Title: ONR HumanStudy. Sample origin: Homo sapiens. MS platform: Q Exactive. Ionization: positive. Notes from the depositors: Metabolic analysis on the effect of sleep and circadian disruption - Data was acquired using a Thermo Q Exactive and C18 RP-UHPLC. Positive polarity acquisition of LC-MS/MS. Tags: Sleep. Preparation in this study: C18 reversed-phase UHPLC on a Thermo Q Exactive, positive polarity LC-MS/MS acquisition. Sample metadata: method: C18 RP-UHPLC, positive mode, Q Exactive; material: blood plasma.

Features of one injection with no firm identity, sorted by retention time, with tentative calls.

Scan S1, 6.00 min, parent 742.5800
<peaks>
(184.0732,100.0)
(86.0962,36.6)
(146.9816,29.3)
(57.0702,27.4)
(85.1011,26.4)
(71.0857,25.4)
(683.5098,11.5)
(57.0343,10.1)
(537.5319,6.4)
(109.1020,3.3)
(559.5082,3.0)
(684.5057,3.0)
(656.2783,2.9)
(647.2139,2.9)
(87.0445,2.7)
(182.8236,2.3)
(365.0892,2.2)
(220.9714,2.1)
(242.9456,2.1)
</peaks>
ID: By mass alone: 86.0962 C5H12N+, 85.1011 C6H13+, 71.0857 C5H11+, 57.0702 C4H9+, 57.0343 C3H5O+.

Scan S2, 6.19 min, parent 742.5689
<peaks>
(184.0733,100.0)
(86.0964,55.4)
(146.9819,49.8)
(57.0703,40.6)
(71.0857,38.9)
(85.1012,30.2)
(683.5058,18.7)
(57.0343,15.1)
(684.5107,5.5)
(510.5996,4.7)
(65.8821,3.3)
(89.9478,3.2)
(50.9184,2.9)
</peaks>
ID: Ion formula probably C40H82NNaO7P+. Estimated probability 0.53.
Peak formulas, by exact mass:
m/z 57.0343 C3H5O+
m/z 57.0703 C4H9+
m/z 71.0857 C5H11+
m/z 85.1012 C6H13+
m/z 86.0964 C5H12N+
m/z 146.9819 C2H5NaO4P+

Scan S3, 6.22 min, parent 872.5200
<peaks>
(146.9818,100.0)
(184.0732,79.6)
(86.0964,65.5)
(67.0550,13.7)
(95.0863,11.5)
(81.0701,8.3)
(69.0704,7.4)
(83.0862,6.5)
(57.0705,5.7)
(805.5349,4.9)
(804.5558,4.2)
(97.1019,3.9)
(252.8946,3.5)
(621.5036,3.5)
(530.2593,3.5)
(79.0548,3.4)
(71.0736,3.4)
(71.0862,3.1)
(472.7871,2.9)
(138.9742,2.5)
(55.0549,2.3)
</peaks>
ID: By mass alone: 86.0964 C5H12N+, 83.0862 C6H11+, 81.0701 C6H9+, 69.0704 C5H9+, 67.0550 C5H7+, 57.0705 C4H9+.

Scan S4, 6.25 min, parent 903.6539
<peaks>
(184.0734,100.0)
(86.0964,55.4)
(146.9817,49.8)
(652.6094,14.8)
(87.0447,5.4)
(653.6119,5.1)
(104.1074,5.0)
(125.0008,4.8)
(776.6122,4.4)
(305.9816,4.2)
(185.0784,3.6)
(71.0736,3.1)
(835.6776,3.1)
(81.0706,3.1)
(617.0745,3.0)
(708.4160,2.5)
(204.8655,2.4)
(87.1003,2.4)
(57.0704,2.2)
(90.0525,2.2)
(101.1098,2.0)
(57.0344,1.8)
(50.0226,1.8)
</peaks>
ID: By mass alone: 87.0447 C4H7O2+, 86.0964 C5H12N+.

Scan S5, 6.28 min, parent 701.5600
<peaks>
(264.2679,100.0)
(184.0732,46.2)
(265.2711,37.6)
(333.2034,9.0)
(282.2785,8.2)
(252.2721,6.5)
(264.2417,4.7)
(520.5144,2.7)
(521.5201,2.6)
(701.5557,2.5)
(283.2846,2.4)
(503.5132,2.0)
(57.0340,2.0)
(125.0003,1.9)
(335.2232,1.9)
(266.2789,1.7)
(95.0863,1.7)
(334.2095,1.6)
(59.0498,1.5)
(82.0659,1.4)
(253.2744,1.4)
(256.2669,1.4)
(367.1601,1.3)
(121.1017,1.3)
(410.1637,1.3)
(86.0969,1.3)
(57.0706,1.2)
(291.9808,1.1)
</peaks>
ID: C39H78N2O6P+; most likely C39H77N2O6P as [M+H]+. No structure assigned. This scan alone may not settle the call. Estimated probability 0.81.
Peak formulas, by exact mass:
m/z 184.0732 C5H15NO4P+
m/z 264.2679 C18H34N+
m/z 282.2785 C18H36NO+
m/z 701.5557 C39H78N2O6P+ (precursor)

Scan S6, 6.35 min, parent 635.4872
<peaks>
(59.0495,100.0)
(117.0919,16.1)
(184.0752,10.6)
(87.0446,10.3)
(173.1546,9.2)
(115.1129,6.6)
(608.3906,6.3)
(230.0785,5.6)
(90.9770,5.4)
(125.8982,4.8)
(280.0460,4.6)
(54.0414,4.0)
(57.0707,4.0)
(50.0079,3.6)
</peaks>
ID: Ion formula probably C38H67O7+. Another ion of the same compound would help confirm this. Estimated probability 0.53.
Peak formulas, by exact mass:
m/z 59.0495 C3H7O+
m/z 87.0446 C4H7O2+
m/z 117.0919 C6H13O2+

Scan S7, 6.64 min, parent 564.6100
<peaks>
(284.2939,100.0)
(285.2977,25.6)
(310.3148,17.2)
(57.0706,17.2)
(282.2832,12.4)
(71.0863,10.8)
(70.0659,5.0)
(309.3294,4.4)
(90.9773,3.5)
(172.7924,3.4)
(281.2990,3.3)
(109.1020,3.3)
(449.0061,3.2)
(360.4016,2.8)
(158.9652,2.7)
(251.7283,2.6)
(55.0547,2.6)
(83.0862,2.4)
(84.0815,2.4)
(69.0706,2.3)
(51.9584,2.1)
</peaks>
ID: Ion formula probably C38H78NO+. Estimated probability 0.59.
Peak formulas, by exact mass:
m/z 57.0706 C4H9+
m/z 70.0659 C4H8N+
m/z 71.0863 C5H11+
m/z 284.2939 C18H38NO+

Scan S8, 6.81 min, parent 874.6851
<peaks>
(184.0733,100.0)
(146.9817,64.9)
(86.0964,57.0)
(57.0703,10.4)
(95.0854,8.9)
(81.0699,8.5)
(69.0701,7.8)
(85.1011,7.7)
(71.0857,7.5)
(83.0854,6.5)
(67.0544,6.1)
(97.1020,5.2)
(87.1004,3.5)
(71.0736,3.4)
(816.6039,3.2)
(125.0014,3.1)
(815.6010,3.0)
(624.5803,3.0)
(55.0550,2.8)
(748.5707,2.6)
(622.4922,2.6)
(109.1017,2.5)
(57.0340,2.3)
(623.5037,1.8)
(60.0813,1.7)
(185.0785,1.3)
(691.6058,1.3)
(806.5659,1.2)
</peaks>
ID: By mass alone: 95.0854 C7H11+, 86.0964 C5H12N+, 85.1011 C6H13+, 83.0854 C6H11+, 81.0699 C6H9+, 71.0857 C5H11+, 69.0701 C5H9+, 67.0544 C5H7+, 57.0703 C4H9+.

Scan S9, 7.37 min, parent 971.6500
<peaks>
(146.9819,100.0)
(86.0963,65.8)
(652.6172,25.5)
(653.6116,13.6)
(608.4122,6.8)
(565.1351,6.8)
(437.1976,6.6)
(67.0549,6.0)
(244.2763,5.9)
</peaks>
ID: By mass alone: 86.0963 C5H12N+, 67.0549 C5H7+.
